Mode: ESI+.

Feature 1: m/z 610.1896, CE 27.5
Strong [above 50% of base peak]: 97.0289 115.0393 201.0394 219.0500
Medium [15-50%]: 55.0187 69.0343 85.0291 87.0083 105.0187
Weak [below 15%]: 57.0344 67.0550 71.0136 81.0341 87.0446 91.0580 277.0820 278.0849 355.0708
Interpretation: Candidate ion formulas, none certain: C29H33NNaO12+ (71% of fragment height). By mass alone: 115.0393 C5H7O3+, 105.0187 C3H5O4+, 97.0289 C5H5O2+, 87.0446 C4H7O2+, 87.0083 C3H3O3+, 85.0291 C4H5O2+, 81.0341 C5H5O+.

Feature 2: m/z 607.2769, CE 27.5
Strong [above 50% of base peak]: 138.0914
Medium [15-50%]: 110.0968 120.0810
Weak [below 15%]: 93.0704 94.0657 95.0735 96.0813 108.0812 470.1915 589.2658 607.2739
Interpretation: Candidate ion formulas, none certain: C32H39N4O8+ (92% of fragment height). By mass alone: 138.0914 C8H12NO+, 120.0810 C8H10N+, 110.0968 C7H12N+, 108.0812 C7H10N+, 96.0813 C6H10N+, 94.0657 C6H8N+.

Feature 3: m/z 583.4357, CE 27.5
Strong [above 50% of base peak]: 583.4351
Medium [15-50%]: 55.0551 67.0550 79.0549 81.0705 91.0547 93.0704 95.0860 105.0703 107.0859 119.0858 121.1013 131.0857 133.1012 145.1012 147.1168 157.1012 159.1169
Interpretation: Tentative composition C37H59O5+.
Annotated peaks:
- 55.0551 C4H7+
- 67.0550 C5H7+
- 79.0549 C6H7+
- 81.0705 C6H9+
- 91.0547 C7H7+
- 93.0704 C7H9+
- 95.0860 C7H11+
- 105.0703 C8H9+
- 107.0859 C8H11+
- 119.0858 C9H11+
- 121.1013 C9H13+
- 131.0857 C10H11+
- 133.1012 C10H13+
- 145.1012 C11H13+
- 147.1168 C11H15+
- 157.1012 C12H13+
- 159.1169 C12H15+
- 583.4351 C37H59O5+ precursor

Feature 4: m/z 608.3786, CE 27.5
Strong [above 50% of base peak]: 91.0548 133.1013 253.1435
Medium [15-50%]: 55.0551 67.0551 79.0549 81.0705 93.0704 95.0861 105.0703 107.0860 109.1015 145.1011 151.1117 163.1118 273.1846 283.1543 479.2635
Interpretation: Tentative composition C33H54NO9+.
Annotated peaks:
- 55.0551 C4H7+
- 67.0551 C5H7+
- 79.0549 C6H7+
- 81.0705 C6H9+
- 91.0548 C7H7+
- 93.0704 C7H9+
- 95.0861 C7H11+
- 105.0703 C8H9+
- 107.0860 C8H11+
- 109.1015 C8H13+
- 133.1013 C10H13+
- 145.1011 C11H13+
- 151.1117 C10H15O+
- 163.1118 C11H15O+
- 253.1435 C14H21O4+
- 283.1543 C15H23O5+

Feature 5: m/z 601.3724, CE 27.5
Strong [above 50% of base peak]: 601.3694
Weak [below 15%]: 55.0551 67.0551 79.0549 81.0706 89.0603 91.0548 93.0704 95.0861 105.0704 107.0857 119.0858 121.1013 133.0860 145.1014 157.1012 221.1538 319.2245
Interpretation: By mass alone: 157.1012 C12H13+, 145.1014 C11H13+, 133.0860 C6H13O3+, 121.1013 C9H13+, 119.0858 C9H11+, 107.0857 C8H11+, 105.0704 C8H9+, 95.0861 C7H11+, 93.0704 C7H9+, 91.0548 C7H7+, 89.0603 C4H9O2+, 81.0706 C6H9+, 79.0549 C6H7+.

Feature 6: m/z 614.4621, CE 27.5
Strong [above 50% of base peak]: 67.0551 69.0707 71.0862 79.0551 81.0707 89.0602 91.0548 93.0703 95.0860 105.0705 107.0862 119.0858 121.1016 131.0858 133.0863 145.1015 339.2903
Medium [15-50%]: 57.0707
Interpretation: Tentative composition C34H64NO8+.
Annotated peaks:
- 57.0707 C4H9+
- 67.0551 C5H7+
- 69.0707 C5H9+
- 71.0862 C5H11+
- 79.0551 C6H7+
- 81.0707 C6H9+
- 91.0548 C7H7+
- 93.0703 C7H9+
- 95.0860 C7H11+
- 105.0705 C8H9+
- 107.0862 C8H11+
- 119.0858 C9H11+
- 121.1016 C9H13+
- 131.0858 C10H11+
- 145.1015 C11H13+
- 339.2903 C21H39O3+

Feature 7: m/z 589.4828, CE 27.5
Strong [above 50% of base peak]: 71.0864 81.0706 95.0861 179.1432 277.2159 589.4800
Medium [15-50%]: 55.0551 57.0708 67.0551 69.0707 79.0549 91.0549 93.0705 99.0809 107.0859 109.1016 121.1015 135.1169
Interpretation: By mass alone: 135.1169 C10H15+, 121.1015 C9H13+, 109.1016 C8H13+, 107.0859 C8H11+, 99.0809 C6H11O+, 95.0861 C7H11+, 93.0705 C7H9+, 91.0549 C7H7+, 81.0706 C6H9+, 79.0549 C6H7+.

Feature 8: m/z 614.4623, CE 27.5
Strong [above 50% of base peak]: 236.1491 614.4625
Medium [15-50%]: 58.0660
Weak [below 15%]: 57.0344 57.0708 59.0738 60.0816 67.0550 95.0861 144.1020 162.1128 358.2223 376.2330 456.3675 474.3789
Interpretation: Tentative composition C34H64NO8+.
Annotated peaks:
- 57.0344 C3H5O+
- 57.0708 C4H9+
- 58.0660 C3H8N+
- 60.0816 C3H10N+
- 67.0550 C5H7+
- 95.0861 C7H11+
- 144.1020 C7H14NO2+
- 162.1128 C7H16NO3+
- 236.1491 C10H22NO5+
- 358.2223 C18H32NO6+
- 376.2330 C18H34NO7+
- 474.3789 C26H52NO6+
- 614.4625 C34H64NO8+ precursor

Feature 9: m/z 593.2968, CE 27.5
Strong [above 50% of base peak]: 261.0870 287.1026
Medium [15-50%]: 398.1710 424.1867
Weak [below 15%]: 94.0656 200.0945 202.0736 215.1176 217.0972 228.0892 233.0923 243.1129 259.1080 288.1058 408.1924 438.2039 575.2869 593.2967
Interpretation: Tentative composition C32H41N4O7+.
Annotated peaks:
- 94.0656 C6H8N+
- 215.1176 C13H15N2O+
- 217.0972 C12H13N2O2+
- 228.0892 C13H12N2O2+•
- 233.0923 C12H13N2O3+
- 243.1129 C14H15N2O2+
- 259.1080 C14H15N2O3+
- 261.0870 C13H13N2O4+
- 287.1026 C15H15N2O4+
- 398.1710 C21H24N3O5+
- 408.1924 C23H26N3O4+
- 424.1867 C23H26N3O5+
- 438.2039 C24H28N3O5+
- 575.2869 C32H39N4O6+ (loss of H2O)
- 593.2967 C32H41N4O7+ precursor

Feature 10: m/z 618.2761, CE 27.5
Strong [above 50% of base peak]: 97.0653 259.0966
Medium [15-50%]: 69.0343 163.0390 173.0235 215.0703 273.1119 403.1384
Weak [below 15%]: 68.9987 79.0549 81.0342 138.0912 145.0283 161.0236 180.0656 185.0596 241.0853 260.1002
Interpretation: Tentative composition C28H44NO14+.
Annotated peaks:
- 69.0343 C4H5O+
- 79.0549 C6H7+
- 81.0342 C5H5O+
- 97.0653 C6H9O+
- 145.0283 C9H5O2+
- 161.0236 C9H5O3+
- 163.0390 C9H7O3+
- 180.0656 C9H10NO3+
- 185.0596 C12H9O2+
- 215.0703 C13H11O3+
- 259.0966 C15H15O4+
- 273.1119 C16H17O4+

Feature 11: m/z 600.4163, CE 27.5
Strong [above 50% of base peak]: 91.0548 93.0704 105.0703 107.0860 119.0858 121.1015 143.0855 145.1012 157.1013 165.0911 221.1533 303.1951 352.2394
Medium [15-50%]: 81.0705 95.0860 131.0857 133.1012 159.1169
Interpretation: By mass alone: 159.1169 C12H15+, 157.1013 C12H13+, 145.1012 C11H13+, 143.0855 C11H11+, 133.1012 C10H13+, 131.0857 C10H11+, 121.1015 C9H13+, 119.0858 C9H11+, 107.0860 C8H11+, 105.0703 C8H9+, 95.0860 C7H11+, 93.0704 C7H9+, 91.0548 C7H7+, 81.0705 C6H9+.

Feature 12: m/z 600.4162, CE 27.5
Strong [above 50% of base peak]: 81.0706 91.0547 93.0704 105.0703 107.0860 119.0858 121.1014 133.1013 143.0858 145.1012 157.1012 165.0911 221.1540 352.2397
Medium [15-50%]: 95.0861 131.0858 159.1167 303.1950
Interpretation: By mass alone: 159.1167 C12H15+, 157.1012 C12H13+, 145.1012 C11H13+, 143.0858 C11H11+, 133.1013 C10H13+, 131.0858 C10H11+, 121.1014 C9H13+, 119.0858 C9H11+, 107.0860 C8H11+, 105.0703 C8H9+, 95.0861 C7H11+, 93.0704 C7H9+, 91.0547 C7H7+, 81.0706 C6H9+.

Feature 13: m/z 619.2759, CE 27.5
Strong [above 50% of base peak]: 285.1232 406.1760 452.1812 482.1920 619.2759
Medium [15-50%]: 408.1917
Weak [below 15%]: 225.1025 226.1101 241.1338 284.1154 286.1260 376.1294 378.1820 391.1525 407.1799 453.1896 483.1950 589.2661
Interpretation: C33H39N4O8+; most likely C33H38N4O8 as [M+H]+. No structure assigned.
Annotated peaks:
- 225.1025 C14H13N2O+
- 241.1338 C15H17N2O+
- 285.1232 C16H17N2O3+
- 376.1294 C21H18N3O4+
- 378.1820 C22H24N3O3+
- 406.1760 C23H24N3O4+
- 408.1917 C23H26N3O4+
- 482.1920 C25H28N3O7+
- 589.2661 C32H37N4O7+ (loss of CH2O)
- 619.2759 C33H39N4O8+ precursor

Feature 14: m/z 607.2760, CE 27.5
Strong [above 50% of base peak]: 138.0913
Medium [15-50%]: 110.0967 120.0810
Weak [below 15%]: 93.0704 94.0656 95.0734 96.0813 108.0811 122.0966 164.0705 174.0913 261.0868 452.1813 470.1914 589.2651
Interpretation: By mass alone: 138.0913 C8H12NO+, 122.0966 C8H12N+, 120.0810 C8H10N+, 110.0967 C7H12N+, 108.0811 C7H10N+, 96.0813 C6H10N+, 94.0656 C6H8N+, 93.0704 C7H9+.

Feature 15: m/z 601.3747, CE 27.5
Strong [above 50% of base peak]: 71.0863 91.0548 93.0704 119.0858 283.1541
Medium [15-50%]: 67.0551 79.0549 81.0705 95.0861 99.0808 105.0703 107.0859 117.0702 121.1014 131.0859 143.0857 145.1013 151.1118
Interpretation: Tentative composition C35H53O8+.
Annotated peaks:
- 67.0551 C5H7+
- 71.0863 C5H11+
- 79.0549 C6H7+
- 81.0705 C6H9+
- 91.0548 C7H7+
- 93.0704 C7H9+
- 95.0861 C7H11+
- 99.0808 C6H11O+
- 105.0703 C8H9+
- 107.0859 C8H11+
- 117.0702 C9H9+
- 119.0858 C9H11+
- 121.1014 C9H13+
- 131.0859 C10H11+
- 143.0857 C11H11+
- 145.1013 C11H13+
- 151.1118 C10H15O+
- 283.1541 C15H23O5+

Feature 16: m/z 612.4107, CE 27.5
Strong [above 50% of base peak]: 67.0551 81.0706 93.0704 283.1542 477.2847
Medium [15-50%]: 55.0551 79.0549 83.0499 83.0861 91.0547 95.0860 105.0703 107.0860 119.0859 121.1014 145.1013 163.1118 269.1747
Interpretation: C33H58NO9+; most likely C33H54O9 as [M+NH4]+. No structure assigned.
Annotated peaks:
- 55.0551 C4H7+
- 67.0551 C5H7+
- 79.0549 C6H7+
- 81.0706 C6H9+
- 83.0499 C5H7O+
- 83.0861 C6H11+
- 91.0547 C7H7+
- 93.0704 C7H9+
- 95.0860 C7H11+
- 105.0703 C8H9+
- 107.0860 C8H11+
- 119.0859 C9H11+
- 121.1014 C9H13+
- 145.1013 C11H13+
- 163.1118 C11H15O+
- 269.1747 C15H25O4+
- 283.1542 C15H23O5+

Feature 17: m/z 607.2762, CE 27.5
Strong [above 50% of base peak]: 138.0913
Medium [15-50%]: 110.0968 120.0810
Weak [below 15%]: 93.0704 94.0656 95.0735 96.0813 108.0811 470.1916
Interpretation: By mass alone: 138.0913 C8H12NO+, 120.0810 C8H10N+, 110.0968 C7H12N+, 108.0811 C7H10N+, 96.0813 C6H10N+, 94.0656 C6H8N+, 93.0704 C7H9+.

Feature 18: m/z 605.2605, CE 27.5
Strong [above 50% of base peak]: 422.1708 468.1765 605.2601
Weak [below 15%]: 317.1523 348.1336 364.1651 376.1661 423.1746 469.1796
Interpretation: Candidate ion formulas, none certain: C23H47N2O12P2+ (97% of fragment height).

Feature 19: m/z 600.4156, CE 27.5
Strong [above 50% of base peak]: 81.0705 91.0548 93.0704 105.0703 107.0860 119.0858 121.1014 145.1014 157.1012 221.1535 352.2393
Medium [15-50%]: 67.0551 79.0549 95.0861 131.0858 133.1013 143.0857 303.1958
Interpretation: By mass alone: 157.1012 C12H13+, 145.1014 C11H13+, 143.0857 C11H11+, 133.1013 C10H13+, 131.0858 C10H11+, 121.1014 C9H13+, 119.0858 C9H11+, 107.0860 C8H11+, 105.0703 C8H9+, 95.0861 C7H11+, 93.0704 C7H9+, 91.0548 C7H7+, 81.0705 C6H9+, 79.0549 C6H7+.

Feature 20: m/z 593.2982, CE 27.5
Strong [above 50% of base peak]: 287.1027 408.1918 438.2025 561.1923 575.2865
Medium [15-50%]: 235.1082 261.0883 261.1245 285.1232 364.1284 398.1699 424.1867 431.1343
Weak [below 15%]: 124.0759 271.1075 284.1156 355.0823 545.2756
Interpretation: By mass alone: 124.0759 C7H10NO+.

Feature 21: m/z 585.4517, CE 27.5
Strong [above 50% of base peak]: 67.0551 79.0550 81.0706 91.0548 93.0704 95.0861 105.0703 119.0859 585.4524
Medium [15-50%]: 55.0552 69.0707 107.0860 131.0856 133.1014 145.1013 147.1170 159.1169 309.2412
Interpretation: Tentative composition C37H61O5+.
Annotated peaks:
- 55.0552 C4H7+
- 67.0551 C5H7+
- 69.0707 C5H9+
- 79.0550 C6H7+
- 81.0706 C6H9+
- 91.0548 C7H7+
- 93.0704 C7H9+
- 95.0861 C7H11+
- 105.0703 C8H9+
- 107.0860 C8H11+
- 119.0859 C9H11+
- 131.0856 C10H11+
- 133.1014 C10H13+
- 145.1013 C11H13+
- 147.1170 C11H15+
- 159.1169 C12H15+
- 585.4524 C37H61O5+ precursor

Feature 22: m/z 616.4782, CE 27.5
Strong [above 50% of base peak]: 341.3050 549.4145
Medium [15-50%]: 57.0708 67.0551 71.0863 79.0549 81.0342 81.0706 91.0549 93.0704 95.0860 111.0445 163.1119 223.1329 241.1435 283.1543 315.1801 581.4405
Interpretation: Tentative composition C34H66NO8+.
Annotated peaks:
- 57.0708 C4H9+
- 67.0551 C5H7+
- 71.0863 C5H11+
- 79.0549 C6H7+
- 81.0342 C5H5O+
- 81.0706 C6H9+
- 91.0549 C7H7+
- 93.0704 C7H9+
- 95.0860 C7H11+
- 111.0445 C6H7O2+
- 163.1119 C11H15O+
- 223.1329 C13H19O3+
- 241.1435 C13H21O4+
- 283.1543 C15H23O5+
- 315.1801 C16H27O6+
- 341.3050 C21H41O3+
- 549.4145 C33H57O6+ (loss of CH9NO2)

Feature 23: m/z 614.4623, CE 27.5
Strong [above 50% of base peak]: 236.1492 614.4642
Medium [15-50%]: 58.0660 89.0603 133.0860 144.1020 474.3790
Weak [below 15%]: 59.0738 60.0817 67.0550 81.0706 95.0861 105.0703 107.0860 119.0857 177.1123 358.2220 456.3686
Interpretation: Tentative composition C34H64NO8+.
Annotated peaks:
- 58.0660 C3H8N+
- 60.0817 C3H10N+
- 67.0550 C5H7+
- 81.0706 C6H9+
- 95.0861 C7H11+
- 105.0703 C8H9+
- 107.0860 C8H11+
- 119.0857 C9H11+
- 144.1020 C7H14NO2+
- 236.1492 C10H22NO5+
- 456.3686 C26H50NO5+
- 474.3790 C26H52NO6+
- 614.4642 C34H64NO8+ precursor

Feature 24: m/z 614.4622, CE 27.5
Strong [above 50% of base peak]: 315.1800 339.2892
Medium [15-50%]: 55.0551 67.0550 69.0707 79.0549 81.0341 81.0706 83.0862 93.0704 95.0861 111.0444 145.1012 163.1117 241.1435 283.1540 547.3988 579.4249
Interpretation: Tentative composition C34H64NO8+.
Annotated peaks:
- 55.0551 C4H7+
- 67.0550 C5H7+
- 69.0707 C5H9+
- 79.0549 C6H7+
- 81.0341 C5H5O+
- 81.0706 C6H9+
- 83.0862 C6H11+
- 93.0704 C7H9+
- 95.0861 C7H11+
- 111.0444 C6H7O2+
- 145.1012 C11H13+
- 163.1117 C11H15O+
- 241.1435 C13H21O4+
- 283.1540 C15H23O5+
- 315.1800 C16H27O6+
- 339.2892 C21H39O3+

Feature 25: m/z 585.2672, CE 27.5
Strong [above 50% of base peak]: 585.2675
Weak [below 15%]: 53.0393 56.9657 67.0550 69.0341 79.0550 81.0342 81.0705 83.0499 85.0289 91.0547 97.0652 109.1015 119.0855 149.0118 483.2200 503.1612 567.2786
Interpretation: Tentative composition C30H42NaO10+.
Annotated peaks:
- 53.0393 C4H5+
- 67.0550 C5H7+
- 69.0341 C4H5O+
- 79.0550 C6H7+
- 81.0342 C5H5O+
- 81.0705 C6H9+
- 83.0499 C5H7O+
- 85.0289 C4H5O2+
- 91.0547 C7H7+
- 97.0652 C6H9O+
- 109.1015 C8H13+
- 119.0855 C9H11+
- 483.2200 C22H36NaO10+
- 585.2675 C30H42NaO10+ precursor

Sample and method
Source given for the study: Lygodium japonicum
Instrument: Q Exactive
Study: Reference metabolome of Lygodium japonicum, several tissues, redundant spectra removed
